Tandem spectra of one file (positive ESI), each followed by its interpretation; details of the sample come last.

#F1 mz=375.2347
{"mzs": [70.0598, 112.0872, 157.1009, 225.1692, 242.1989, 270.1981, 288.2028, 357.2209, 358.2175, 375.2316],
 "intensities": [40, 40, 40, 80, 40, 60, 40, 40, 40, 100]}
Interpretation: Small ions: 157.1009 C12H13+. Elutes at 346 s.

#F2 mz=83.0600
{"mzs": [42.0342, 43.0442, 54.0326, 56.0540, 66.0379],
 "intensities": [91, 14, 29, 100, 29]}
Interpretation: Composition C4H7N2+; not identified further. Possibly formed in the source. Elutes at 346 s.

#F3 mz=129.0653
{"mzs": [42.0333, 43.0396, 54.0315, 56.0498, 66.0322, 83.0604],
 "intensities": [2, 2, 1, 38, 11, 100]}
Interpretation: Tentatively 2-Amino-4-cyanobutanoic acid, N#CCCC(N)C(=O)O (C5H8N2O2, [M+H]+). (p = 0.68). Elutes at 346 s.
Peak formulas, by exact mass: 83.0604 C4H7N2+ (loss of CH2O2) | 56.0498 C3H6N+ (loss of C2H3NO2)
Possible structures for C5H8N2O2 [M+H]+ (probability): 2-Amino-4-cyanobutanoic acid, N#CCCC(N)C(=O)O 0.68 | 1,2,3,4-tetrahydropyridazine-3-carboxylic acid, O=C(O)C1CC=CNN1 0.07 | 1,2,3,6-tetrahydropyrazine-2-carboxylic acid, O=C(O)C1CN=CCN1 0.07 | other 0.18

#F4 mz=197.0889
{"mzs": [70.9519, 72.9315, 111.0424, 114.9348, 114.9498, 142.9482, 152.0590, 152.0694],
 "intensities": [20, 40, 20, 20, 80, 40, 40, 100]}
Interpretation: Best ion formula, uncertain: C7H14N2NaO3+. This ion alone may not settle the call. Some main peaks are unassigned, so the spectrum may be mixed. Elutes at 346 s.

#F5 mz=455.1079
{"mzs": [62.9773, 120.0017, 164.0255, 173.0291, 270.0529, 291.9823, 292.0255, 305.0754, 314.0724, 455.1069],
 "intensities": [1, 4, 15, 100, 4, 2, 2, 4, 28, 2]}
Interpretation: Candidate ion formulas, none certain: C22H19N2O9+, score 0.12; C14H23N4O11S+, score 0.10. Elutes at 347 s.

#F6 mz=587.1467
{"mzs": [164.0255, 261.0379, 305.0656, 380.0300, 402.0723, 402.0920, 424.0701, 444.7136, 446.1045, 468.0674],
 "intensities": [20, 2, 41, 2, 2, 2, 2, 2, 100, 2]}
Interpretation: Candidate ion formulas, none certain: C20H32N2O16P+, score 0.18. Elutes at 347 s.

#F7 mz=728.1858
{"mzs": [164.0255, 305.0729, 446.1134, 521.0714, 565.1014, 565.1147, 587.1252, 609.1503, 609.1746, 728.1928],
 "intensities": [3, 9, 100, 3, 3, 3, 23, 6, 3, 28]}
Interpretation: Candidate ion formulas, none certain: C27H38NO22+, score 0.14. Elutes at 347 s.

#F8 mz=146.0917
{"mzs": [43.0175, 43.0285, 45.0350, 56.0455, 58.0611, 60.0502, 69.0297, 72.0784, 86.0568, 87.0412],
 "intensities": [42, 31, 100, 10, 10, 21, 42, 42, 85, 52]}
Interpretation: Composition C5H12N3O2+; not identified further. A better scan would help confirm this. Some main peaks are unassigned, so the spectrum may be mixed. Elutes at 348 s.

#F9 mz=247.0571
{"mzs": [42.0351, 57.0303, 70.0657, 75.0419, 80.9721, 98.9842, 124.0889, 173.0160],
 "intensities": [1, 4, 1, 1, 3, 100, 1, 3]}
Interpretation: Likely glycero-3-phospho-(1'-glycerol), O=P(O)(OCC(O)CO)OCC(O)CO (C6H15O8P, [M+H]+). (p = 0.71). Elutes at 348 s.
Peak formulas, by exact mass: 98.9842 H4O4P+ (loss of C6H12O4)
Possible structures for C6H15O8P [M+H]+ (probability): glycero-3-phospho-(1'-glycerol), O=P(O)(OCC(O)CO)OCC(O)CO 0.71 | O=P(O)(OCC(O)CO)OC(CO)CO 0.04 | other 0.25

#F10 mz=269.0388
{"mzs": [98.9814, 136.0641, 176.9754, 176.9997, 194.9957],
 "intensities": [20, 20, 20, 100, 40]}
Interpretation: Composition C6H15NaO8P+; not identified further. This ion alone may not settle the call. Elutes at 348 s.

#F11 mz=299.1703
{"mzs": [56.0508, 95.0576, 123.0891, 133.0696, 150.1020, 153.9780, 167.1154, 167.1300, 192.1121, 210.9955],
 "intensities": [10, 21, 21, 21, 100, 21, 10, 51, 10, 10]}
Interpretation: Losses from the precursor: C5H8O4 to 167.1300. Small ions: 56.0508 C3H6N+. Elutes at 349 s.

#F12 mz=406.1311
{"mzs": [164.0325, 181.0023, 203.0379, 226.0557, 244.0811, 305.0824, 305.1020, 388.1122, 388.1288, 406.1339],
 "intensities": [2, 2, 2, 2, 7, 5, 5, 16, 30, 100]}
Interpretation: Best ion formula, uncertain: C14H25NNaO11+. A better scan would help confirm this. Elutes at 349 s.

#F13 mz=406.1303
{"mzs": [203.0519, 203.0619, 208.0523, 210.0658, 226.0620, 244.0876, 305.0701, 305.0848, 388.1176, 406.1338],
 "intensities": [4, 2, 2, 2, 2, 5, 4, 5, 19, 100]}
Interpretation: [M+Na]+ of C14H25NO11; probably Gal.beta.1-4GlcNAc, CC(=O)NC1C(O)OC(CO)C(OC2OC(CO)C(O)C(O)C2O)C1O or a near isomer. (p = 0.88). Elutes at 349 s.
Peak formulas, by exact mass: 406.1338 precursor | 388.1176 C14H23NNaO10+ (loss of H2O) | 203.0519 C6H12NaO6+
Possible structures for C14H25NO11 [M+Na]+ (probability): Gal.beta.1-4GlcNAc, CC(=O)NC1C(O)OC(CO)C(OC2OC(CO)C(O)C(O)C2O)C1O 0.48 | beta-Galp-(1->6)-GlcNAcp, CC(=O)NC1C(O)OC(COC2OC(CO)C(O)C(O)C2O)C(O)C1O 0.09 | CC(=O)NC1C(O)OC(CO)C(OC2(CO)OC(CO)C(O)C2O)C1O 0.07 | Glycan Lacto-N-biose, CC(=O)NC1C(O)OC(CO)C(O)C1OC1OC(CO)C(O)C(O)C1O 0.06 | beta-Galf-(1->4)-GlcpNAc, CC(=O)NC1C(O)OC(CO)C(OC2OC(C(O)CO)C(O)C2O)C1O 0.05 | other 0.25

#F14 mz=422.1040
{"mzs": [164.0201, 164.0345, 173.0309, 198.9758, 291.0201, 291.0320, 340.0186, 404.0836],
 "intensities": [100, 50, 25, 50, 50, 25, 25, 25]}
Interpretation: [M+K]+ of C14H25NO11; a weak lead is Glycan Lacto-N-biose, CC(=O)NC1C(O)OC(CO)C(O)C1OC1OC(CO)C(O)C(O)C1O or something close to it. This ion alone may not settle the call. (p = 0.67). Elutes at 350 s.
Peak formulas, by exact mass: 164.0345 C8H6NO3+ | 164.0201 C4H6NO6+

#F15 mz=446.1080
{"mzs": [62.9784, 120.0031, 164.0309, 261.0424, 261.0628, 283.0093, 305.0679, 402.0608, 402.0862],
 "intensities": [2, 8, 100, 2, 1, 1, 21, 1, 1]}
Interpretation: Candidate ion formulas, none certain: C18H24NO10S+, score 0.25. Elutes at 350 s.

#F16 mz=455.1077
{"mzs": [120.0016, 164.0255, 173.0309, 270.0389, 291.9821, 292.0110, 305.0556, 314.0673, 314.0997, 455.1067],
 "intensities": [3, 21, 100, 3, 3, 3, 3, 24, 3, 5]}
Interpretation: Candidate ion formulas, none certain: C14H23N4O11S+, score 0.14; C22H19N2O9+, score 0.09. Elutes at 350 s.

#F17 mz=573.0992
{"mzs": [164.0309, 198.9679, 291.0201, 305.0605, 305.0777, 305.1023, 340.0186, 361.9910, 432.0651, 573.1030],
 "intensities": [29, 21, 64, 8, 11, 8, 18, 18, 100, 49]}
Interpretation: Candidate ion formulas, none certain: C28H22NaO12+, score 0.11. Elutes at 350 s.

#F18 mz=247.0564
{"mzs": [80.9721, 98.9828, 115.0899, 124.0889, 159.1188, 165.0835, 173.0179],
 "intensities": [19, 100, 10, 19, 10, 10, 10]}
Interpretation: Composition C6H16O8P+; not identified further. A better scan would help confirm this. (p = 0.95). Elutes at 353 s.
Peak formulas, by exact mass: 98.9828 H4O4P+ (loss of C6H12O4) | 80.9721 H2O3P+ (loss of C6H14O5)
Possible structures for C6H15O8P [M+H]+ (probability): glycero-3-phospho-(1'-glycerol), O=P(O)(OCC(O)CO)OCC(O)CO 0.18 | O=P(O)(OCC(O)CO)OC(CO)CO 0.04 | other 0.78

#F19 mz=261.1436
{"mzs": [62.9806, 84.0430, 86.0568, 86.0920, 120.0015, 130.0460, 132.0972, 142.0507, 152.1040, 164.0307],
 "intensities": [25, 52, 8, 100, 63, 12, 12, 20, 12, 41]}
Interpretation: Composition C11H21N2O5+; not identified further. Some main peaks are unassigned, so the spectrum may be mixed. Elutes at 353 s.

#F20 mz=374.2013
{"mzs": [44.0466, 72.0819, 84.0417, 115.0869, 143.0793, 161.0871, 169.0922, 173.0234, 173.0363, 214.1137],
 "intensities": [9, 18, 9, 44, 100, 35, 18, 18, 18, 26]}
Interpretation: [M+H]+ of C15H27N5O6; a weak lead is CC(N)C(=O)NC(C)C(=O)NC(C)C(=O)NC(C)C(=O)NC(C)C(=O)O or something close to it. (p = 0.57). Elutes at 353 s.
Peak formulas, by exact mass: 115.0869 C5H11N2O+ | 72.0819 C4H10N+
Possible structures for C15H27N5O6 [M+H]+ (probability): CC(N)C(=O)NC(C)C(=O)NC(C)C(=O)NC(C)C(=O)NC(C)C(=O)O 0.57 | other 0.43

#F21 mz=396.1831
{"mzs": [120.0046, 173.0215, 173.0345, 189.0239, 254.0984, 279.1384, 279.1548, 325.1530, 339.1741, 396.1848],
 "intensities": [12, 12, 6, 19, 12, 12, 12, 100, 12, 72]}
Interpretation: [M+Na]+ of C15H27N5O6; a weak lead is CC(N)C(=O)NC(C)C(=O)NC(C)C(=O)NC(C)C(=O)NC(C)C(=O)O or something close to it. This ion alone may not settle the call. (p = 0.56). Elutes at 353 s.
Peak formulas, by exact mass: 396.1848 precursor | 325.1530 C14H21N4O5+ (loss of CH6NNaO) | 254.0984 C10H17NNaO5+ (loss of C5H10N4O)

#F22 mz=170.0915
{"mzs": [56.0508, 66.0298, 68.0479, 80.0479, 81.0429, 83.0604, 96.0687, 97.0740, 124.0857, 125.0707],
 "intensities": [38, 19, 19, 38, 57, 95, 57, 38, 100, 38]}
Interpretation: Likely 1-Methyl-L-histidine, Cn1cnc(CC(N)C(=O)O)c1 (C7H11N3O2, [M+H]+). Likely class: Carboxylic acids and derivatives. (p = 0.85). Elutes at 353 s.
Peak formulas, by exact mass: 125.0707 C6H9N2O+ (loss of CH3NO) | 124.0857 C6H10N3+ (loss of CH2O2) | 83.0604 C4H7N2+ (loss of C3H5NO2) | 80.0479 C5H6N+ (loss of C2H6N2O2) | 68.0479 C4H6N+ (loss of C3H6N2O2) | 56.0508 C3H6N+ (loss of C4H6N2O2)
Possible structures for C7H11N3O2 [M+H]+ (probability): 1-Methyl-L-histidine, Cn1cnc(CC(N)C(=O)O)c1 0.85 | other 0.15

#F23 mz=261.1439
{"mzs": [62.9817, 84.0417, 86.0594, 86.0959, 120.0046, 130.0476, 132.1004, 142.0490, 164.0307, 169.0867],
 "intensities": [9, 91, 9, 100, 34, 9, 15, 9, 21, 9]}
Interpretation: C11H21N2O5+; most likely C11H20N2O5 as [M+H]+. No structure assigned. Likely class: Carboxylic acids and derivatives. A better scan would help confirm this. (p = 0.85). Elutes at 353 s.
Peak formulas, by exact mass: 169.0867 C9H13O3+ (loss of C2H8N2O2) | 142.0490 C6H8NO3+ (loss of C5H13NO2) | 132.1004 C6H14NO2+ (loss of C5H7NO3) | 86.0959 C5H12N+ (loss of C6H9NO5) | 86.0594 C4H8NO+ (loss of C7H13NO4)
Possible structures for C11H20N2O5 [M+H]+ (probability): gamma-Glutamylleucine, CC(C)CC(NC(=O)CCC(N)C(=O)O)C(=O)O 0.25 | gamma-Glu-Ile, CCC(C)C(NC(=O)CCC(N)C(=O)O)C(=O)O 0.12 | Glu-Leu, CC(C)CC(NC(=O)C(N)CCC(=O)O)C(=O)O 0.05 | other 0.58

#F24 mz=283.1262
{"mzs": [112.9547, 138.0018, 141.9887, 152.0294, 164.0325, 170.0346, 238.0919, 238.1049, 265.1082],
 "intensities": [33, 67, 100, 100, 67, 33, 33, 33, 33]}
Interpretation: Composition C11H20N2NaO5+; not identified further. Likely class: Carboxylic acids and derivatives. This ion alone may not settle the call. (p = 0.98). Elutes at 354 s.
Peak formulas, by exact mass: 238.1049 C10H17NNaO4+ (loss of CH3NO)

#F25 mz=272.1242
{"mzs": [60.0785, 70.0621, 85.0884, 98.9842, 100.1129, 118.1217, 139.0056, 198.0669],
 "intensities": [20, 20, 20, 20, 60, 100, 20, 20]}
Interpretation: Best ion formula, uncertain: C9H23NO6P+. Likely class: Glycerophospholipids. A better scan would help confirm this. (p = 0.89). Elutes at 355 s.
Peak formulas, by exact mass: 118.1217 C6H16NO+ (loss of C3H7O5P) | 100.1129 C6H14N+ (loss of C3H9O6P) | 98.9842 H4O4P+ (loss of C9H19NO2)

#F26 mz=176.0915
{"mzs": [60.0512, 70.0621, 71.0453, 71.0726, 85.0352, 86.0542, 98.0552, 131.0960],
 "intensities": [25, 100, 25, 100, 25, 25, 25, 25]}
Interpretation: Best ion formula, uncertain: C7H14NO4+. A better scan would help confirm this. Elutes at 356 s.

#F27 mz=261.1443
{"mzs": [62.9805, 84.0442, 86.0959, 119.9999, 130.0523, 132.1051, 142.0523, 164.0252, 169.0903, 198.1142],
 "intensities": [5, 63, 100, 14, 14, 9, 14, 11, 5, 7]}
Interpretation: [M+H]+ of C11H20N2O5; probably gamma-Glutamylleucine, CC(C)CC(NC(=O)CCC(N)C(=O)O)C(=O)O or a near isomer. Likely class: Carboxylic acids and derivatives. (p = 0.87). Elutes at 357 s.
Peak formulas, by exact mass: 86.0959 C5H12N+ (loss of C6H9NO5) | 84.0442 C4H6NO+ (loss of C7H15NO4)
Possible structures for C11H20N2O5 [M+H]+ (probability): gamma-Glutamylleucine, CC(C)CC(NC(=O)CCC(N)C(=O)O)C(=O)O 0.46 | gamma-Glu-Ile, CCC(C)C(NC(=O)CCC(N)C(=O)O)C(=O)O 0.05 | CC(C)CC(NC(CCC(N)=O)C(=O)O)C(=O)O 0.04 | Glu-Leu, CC(C)CC(NC(=O)C(N)CCC(=O)O)C(=O)O 0.03 | other 0.42

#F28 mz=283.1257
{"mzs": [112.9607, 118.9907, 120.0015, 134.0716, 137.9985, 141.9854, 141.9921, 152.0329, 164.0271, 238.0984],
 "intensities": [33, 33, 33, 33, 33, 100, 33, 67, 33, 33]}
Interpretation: Composition C11H20N2NaO5+; not identified further. This ion alone may not settle the call. Some main peaks are unassigned, so the spectrum may be mixed. Elutes at 358 s.

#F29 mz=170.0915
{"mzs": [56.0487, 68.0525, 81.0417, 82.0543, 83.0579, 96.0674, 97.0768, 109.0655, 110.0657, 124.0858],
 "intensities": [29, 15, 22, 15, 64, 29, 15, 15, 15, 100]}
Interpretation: C7H12N3O2+; most likely C7H11N3O2 as [M+H]+. No structure assigned. A better scan would help confirm this. (p = 0.83). Elutes at 359 s.
Peak formulas, by exact mass: 124.0858 C6H10N3+ (loss of CH2O2) | 97.0768 C5H9N2+ (loss of C2H3NO2) | 56.0487 C3H6N+ (loss of C4H6N2O2)
Possible structures for C7H11N3O2 [M+H]+ (probability): 1-Methyl-L-histidine, Cn1cnc(CC(N)C(=O)O)c1 0.30 | 3-methylhistidine, Cn1cncc1CC(N)C(=O)O 0.12 | Ipronidazole, CC(C)c1ncc([N+](=O)[O-])n1C 0.09 | other 0.49

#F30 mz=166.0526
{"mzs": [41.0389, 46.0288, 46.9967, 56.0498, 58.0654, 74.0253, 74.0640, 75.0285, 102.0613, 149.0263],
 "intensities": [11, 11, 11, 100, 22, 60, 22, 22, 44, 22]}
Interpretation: Composition C5H12NO3S+; not identified further. A better scan would help confirm this. Some main peaks are unassigned, so the spectrum may be mixed. Elutes at 362 s.

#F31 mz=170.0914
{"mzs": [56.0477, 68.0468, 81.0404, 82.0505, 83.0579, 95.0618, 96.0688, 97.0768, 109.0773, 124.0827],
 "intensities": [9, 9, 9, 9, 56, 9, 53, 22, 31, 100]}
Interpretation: Composition C7H12N3O2+; not identified further. A better scan would help confirm this. Elutes at 362 s.

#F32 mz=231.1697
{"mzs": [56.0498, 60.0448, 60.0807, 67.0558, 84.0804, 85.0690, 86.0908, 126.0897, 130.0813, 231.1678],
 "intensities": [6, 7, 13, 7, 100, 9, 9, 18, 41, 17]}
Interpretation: Small ions: 84.0804 C5H10N+, 60.0807 C3H10N+, 60.0448 C2H6NO+, 56.0498 C3H6N+. Often a marker: 84.0804 (lysine or pipecolate immonium); isomers are possible. Elutes at 362 s.

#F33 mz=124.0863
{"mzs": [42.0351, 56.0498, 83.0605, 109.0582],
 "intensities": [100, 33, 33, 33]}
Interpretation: Composition C6H10N3+; not identified further. A better scan would help confirm this. (p = 0.98). Elutes at 363 s.
Peak formulas, by exact mass: 83.0605 C4H7N2+ (loss of C2H3N) | 56.0498 C3H6N+ (loss of C3H4N2) | 42.0351 C2H4N+ (loss of C4H6N2)

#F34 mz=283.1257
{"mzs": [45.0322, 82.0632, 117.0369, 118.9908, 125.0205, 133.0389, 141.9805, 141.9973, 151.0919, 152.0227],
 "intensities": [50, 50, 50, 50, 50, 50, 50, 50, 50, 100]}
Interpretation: [M+Na]+ of C11H20N2O5; probably gamma-Glutamylleucine, CC(C)CC(NC(=O)CCC(N)C(=O)O)C(=O)O or a near isomer. Likely class: Carboxylic acids and derivatives. This ion alone may not settle the call. (p = 0.84). Elutes at 363 s.
Peak formulas, by exact mass: 133.0389 C7H5N2O+ (loss of C4H15NaO4) | 82.0632 C3H9NNa+ | 45.0322 C2H5O+

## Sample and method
Species: Homo sapiens
MS platform: ABI Sciex 6600 TripleTOF
Material: Cultured cells
Genotype: circLARP2 knockout
Strain: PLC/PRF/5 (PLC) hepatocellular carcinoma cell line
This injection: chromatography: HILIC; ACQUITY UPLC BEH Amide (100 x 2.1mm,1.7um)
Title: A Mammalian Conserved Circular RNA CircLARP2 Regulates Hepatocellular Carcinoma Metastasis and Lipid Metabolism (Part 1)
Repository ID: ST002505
